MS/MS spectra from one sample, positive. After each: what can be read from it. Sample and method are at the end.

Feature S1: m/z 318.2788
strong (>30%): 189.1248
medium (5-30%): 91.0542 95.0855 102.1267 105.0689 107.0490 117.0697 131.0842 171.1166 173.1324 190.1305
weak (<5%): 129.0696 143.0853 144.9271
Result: Ion formula C21H36NO+; adduct and structure open. Much of the strong signal is not assigned to this ion.

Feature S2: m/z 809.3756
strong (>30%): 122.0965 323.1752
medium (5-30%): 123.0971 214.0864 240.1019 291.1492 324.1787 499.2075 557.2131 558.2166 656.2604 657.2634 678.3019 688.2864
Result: C45H53N4O10+; most likely C45H52N4O10 as [M+H]+. No structure assigned. (p = 0.78).
Possible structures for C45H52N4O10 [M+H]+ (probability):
CCC1=CC2CN(C1)Cc1c([nH]c3ccccc13)C(C(=O)OC)(c1cc3c(cc1OC)N(C)C1C(O)(C(=O)OC)C(OC(C)=O)C4(CC(=O)O)C=CCN5CCC31C54)C2 (in silico) 17%
other 83%
Peak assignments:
122.0965 = C8H12N+
214.0864 = C13H12NO2+
240.1019 = C15H14NO2+
291.1492 = C19H19N2O+
323.1752 = C20H23N2O2+
499.2075 = C26H31N2O8+
557.2131 = C28H33N2O10+
656.2604 = C36H38N3O9+
678.3019 = C36H44N3O10+
688.2864 = C37H42N3O10+

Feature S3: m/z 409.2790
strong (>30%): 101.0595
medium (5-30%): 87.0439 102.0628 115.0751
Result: C20H41O8+; most likely C20H40O8 as [M+H]+. No structure assigned. (p = 0.77).
Peak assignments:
87.0439 = C4H7O2+
101.0595 = C5H9O2+
115.0751 = C6H11O2+

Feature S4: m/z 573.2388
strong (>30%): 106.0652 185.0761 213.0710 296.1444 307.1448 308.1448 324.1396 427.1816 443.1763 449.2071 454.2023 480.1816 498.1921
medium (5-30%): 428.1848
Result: C33H34FN2O6+; most likely C33H33FN2O6 as [M+H]+. No structure assigned. (p = 0.70).
Peak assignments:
213.0710 = C14H10FO+
296.1444 = C19H19FNO+
307.1448 = C16H20FN2O3+
308.1448 = C20H19FNO+
324.1396 = C20H19FNO2+
427.1816 = C27H24FN2O2+
443.1763 = C27H24FN2O3+
454.2023 = C26H29FNO5+
480.1816 = C27H27FNO6+

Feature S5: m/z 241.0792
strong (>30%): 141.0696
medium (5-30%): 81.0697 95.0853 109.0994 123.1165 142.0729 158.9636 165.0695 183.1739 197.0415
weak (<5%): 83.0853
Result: C14H13N2S+; most likely C14H12N2S as [M+H]+. No structure assigned. Likely class: Naphthalenes. (p = 0.79).
Peak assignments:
81.0697 = C6H9+
141.0696 = C11H9+
165.0695 = C13H9+
197.0415 = C13H9S+

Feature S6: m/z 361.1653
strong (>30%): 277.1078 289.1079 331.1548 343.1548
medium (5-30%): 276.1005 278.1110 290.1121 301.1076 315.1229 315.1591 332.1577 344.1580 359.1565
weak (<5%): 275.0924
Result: C21H21N4O2+; most likely C21H20N4O2 as [M+H]+. No structure assigned. (p = 0.79).
Peak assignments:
275.0924 = C16H11N4O+
276.1005 = C16H12N4O+•
277.1078 = C16H13N4O+
289.1079 = C17H13N4O+
301.1076 = C18H13N4O+
315.1229 = C19H15N4O+
315.1591 = C20H19N4+
331.1548 = C20H19N4O+
343.1548 = C21H19N4O+

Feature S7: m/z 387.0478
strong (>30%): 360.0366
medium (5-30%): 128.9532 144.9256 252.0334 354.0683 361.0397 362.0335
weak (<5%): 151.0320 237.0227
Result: Mass differences fit HCN to 360.0366. Formula candidates: C14H20BrN4O2S+, score 0.16. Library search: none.

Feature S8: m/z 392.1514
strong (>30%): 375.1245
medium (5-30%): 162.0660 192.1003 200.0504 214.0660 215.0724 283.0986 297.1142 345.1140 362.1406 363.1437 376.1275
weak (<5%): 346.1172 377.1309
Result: C21H19FN5O2+; most likely C21H18FN5O2 as [M+H]+. No structure assigned. (p = 0.71).
Peak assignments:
162.0660 = C8H8N3O+
200.0504 = C12H7FNO+
214.0660 = C13H9FNO+
215.0724 = C11H8FN4+
283.0986 = C15H12FN4O+
297.1142 = C16H14FN4O+
345.1140 = C20H14FN4O+
362.1406 = C20H17FN5O+
375.1245 = C21H16FN4O2+

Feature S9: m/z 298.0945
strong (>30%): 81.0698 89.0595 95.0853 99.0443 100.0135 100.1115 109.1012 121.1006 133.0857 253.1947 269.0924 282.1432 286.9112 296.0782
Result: By mass alone: 133.0857 C6H13O3+, 121.1006 C9H13+, 109.1012 C8H13+, 100.1115 C6H14N+, 99.0443 C5H7O2+, 95.0853 C7H11+, 89.0595 C4H9O2+, 81.0698 C6H9+. Often a marker: 133.0857 (polyethylene glycol unit), 89.0595 (polyethylene glycol unit); isomers are possible. Formula: undetermined. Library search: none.

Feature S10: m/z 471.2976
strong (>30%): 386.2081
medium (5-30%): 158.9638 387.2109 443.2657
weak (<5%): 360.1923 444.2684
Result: Best ion formula, uncertain: C27H35N8+. (p = 0.70).
Possible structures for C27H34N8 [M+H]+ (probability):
CCc1ccc(-c2c(-c3nn(C)c4ncnc(N5CCC(N6CCCCC6)C5)c34)cnn2C)cc1 20%
other 80%
Peak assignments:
360.1923 = C20H22N7+
386.2081 = C22H24N7+
443.2657 = C25H31N8+

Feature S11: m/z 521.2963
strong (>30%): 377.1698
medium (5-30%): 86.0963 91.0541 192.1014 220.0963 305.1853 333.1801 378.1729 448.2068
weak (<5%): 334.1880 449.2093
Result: Best ion formula, uncertain: C26H41N4O7+. (p = 0.59).
Peak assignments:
86.0963 = C5H12N+
91.0541 = C7H7+
192.1014 = C11H14NO2+
220.0963 = C12H14NO3+
305.1853 = C17H25N2O3+
333.1801 = C18H25N2O4+
377.1698 = C19H25N2O6+
448.2068 = C22H30N3O7+

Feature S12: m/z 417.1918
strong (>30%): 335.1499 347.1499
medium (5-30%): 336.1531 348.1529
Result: Best ion formula, uncertain: C24H25N4O3+. (p = 0.51).
Peak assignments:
335.1499 = C19H19N4O2+
347.1499 = C20H19N4O2+

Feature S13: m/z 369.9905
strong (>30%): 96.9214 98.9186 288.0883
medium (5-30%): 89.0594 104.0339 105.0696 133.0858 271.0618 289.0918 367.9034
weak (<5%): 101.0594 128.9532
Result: By mass alone: 133.0858 C6H13O3+, 105.0696 C8H9+, 104.0339 C3H6NO3+, 89.0594 C4H9O2+. Formula: undetermined. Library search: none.

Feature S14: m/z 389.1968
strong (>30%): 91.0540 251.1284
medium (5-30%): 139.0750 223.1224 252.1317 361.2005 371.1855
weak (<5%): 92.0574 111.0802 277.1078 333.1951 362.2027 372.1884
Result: C23H25N4O2+; most likely C23H24N4O2 as [M+H]+. No structure assigned. Likely class: Azoles. (p = 0.87).
Peak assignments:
91.0540 = C7H7+
111.0802 = C7H11O+
139.0750 = C8H11O2+
223.1224 = C15H15N2+
251.1284 = C15H15N4+
371.1855 = C23H23N4O+

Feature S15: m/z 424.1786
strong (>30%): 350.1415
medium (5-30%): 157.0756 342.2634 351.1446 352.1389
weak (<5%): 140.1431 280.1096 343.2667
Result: By mass alone: 157.0756 C10H9N2+. Formula candidates: C24H27ClN3O2+, score 0.23. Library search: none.

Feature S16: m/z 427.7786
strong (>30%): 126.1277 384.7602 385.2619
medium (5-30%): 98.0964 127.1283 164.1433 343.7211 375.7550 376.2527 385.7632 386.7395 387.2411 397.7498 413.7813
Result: By mass alone: 164.1433 C11H18N+, 126.1277 C8H16N+, 98.0964 C6H12N+. Formula: undetermined. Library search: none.

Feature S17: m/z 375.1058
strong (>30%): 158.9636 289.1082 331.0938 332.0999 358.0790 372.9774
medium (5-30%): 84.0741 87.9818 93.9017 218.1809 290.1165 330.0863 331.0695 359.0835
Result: [M+H]+ of C18H13F3N4O2, probably GNF-2, NC(=O)c1cccc(-c2cc(Nc3ccc(OC(F)(F)F)cc3)ncn2)c1. Likely class: Diazines. (p = 0.84).
Possible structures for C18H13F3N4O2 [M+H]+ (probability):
GNF-2, NC(=O)c1cccc(-c2cc(Nc3ccc(OC(F)(F)F)cc3)ncn2)c1 84%
other 16%
Peak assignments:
290.1165 = C17H14N4O+•
331.0695 = C17H10F3N2O2+
332.0999 = C17H13F3N3O+
358.0790 = C18H11F3N3O2+

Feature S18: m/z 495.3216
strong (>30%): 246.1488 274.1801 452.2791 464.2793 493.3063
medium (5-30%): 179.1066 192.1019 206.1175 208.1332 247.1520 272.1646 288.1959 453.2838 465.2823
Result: Best ion formula, uncertain: C30H43N2O4+. (p = 0.83).
Peak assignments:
179.1066 = C11H15O2+
192.1019 = C11H14NO2+
206.1175 = C12H16NO2+
208.1332 = C12H18NO2+
246.1488 = C15H20NO2+
272.1646 = C17H22NO2+
274.1801 = C17H24NO2+
288.1959 = C18H26NO2+
452.2791 = C28H38NO4+
464.2793 = C29H38NO4+

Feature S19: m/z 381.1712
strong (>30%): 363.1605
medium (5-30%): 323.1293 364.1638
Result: Mass differences fit H2O to 363.1605. Formula candidates: C21H22FN4O2+, score 0.47; C24H21N4O+, score 0.18. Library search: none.

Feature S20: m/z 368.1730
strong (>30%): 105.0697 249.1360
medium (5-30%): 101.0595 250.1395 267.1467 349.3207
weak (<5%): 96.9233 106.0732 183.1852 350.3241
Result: Best ion formula, uncertain: C22H23N3NaO+. (p = 0.51).
Possible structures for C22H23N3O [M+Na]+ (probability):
N-phenyl-4-(3-quinolinylmethyl)-1-piperidinecarboxamide, O=C(Nc1ccccc1)N1CCC(Cc2cnc3ccccc3c2)CC1 44%
other 56%
Peak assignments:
105.0697 = C8H9+
249.1360 = C15H18N2Na+

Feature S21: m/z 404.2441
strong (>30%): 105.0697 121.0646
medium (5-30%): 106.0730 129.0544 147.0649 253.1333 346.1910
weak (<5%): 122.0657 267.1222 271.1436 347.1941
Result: By mass alone: 147.0649 C6H11O4+, 129.0544 C6H9O3+, 121.0646 C8H9O+, 105.0697 C8H9+. Formula: undetermined. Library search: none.

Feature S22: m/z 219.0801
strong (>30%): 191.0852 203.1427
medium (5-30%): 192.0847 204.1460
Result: Best ion formula, uncertain: C16H11O+. This spectrum alone may not be enough to confirm it. Much of the strong signal is not assigned to this ion.

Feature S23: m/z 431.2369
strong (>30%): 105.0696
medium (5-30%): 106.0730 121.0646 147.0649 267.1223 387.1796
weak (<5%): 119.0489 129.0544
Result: By mass alone: 147.0649 C6H11O4+, 121.0646 C8H9O+, 105.0696 C8H9+. Formula: undetermined. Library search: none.

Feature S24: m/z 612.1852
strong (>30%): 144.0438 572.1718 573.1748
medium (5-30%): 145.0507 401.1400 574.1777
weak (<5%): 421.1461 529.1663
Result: By mass alone: 145.0507 C7H5N4+, 144.0438 C9H6NO+. Formula: undetermined. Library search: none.

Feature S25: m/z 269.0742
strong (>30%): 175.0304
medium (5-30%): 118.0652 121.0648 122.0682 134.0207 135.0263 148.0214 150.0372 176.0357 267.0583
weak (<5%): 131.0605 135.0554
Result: Best ion formula, uncertain: C15H13N2OS+.

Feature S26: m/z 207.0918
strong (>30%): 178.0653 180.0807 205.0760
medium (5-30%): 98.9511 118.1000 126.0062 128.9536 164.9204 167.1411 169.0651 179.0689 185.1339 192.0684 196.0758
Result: C14H11N2+; most likely C14H10N2 as [M+H]+. No structure assigned. (p = 0.73).
Peak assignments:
178.0653 = C13H8N+
180.0807 = C13H10N+
192.0684 = C13H8N2+•

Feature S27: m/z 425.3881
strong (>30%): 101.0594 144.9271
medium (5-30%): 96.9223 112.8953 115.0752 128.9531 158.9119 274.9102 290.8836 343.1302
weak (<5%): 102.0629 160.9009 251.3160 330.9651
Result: By mass alone: 115.0752 C6H11O2+, 101.0594 C5H9O2+. Formula: undetermined. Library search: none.

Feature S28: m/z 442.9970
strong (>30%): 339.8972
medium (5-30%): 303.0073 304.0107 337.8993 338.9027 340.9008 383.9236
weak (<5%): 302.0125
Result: Likely inorganic or metal-containing ion. (p = 0.65).

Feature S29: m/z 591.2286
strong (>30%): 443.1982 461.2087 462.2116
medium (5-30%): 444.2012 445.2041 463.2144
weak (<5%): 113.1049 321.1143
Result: Best ion formula, uncertain: C26H30F3N8O5+. (p = 0.51).
Possible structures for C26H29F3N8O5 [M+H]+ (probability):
CN1CCN(c2ccc(OC(F)(F)F)c(Nc3ncc4ccc5c(C(=O)NOCCO)nn(CCO)c5c4n3)c2)CC1 16%
other 84%
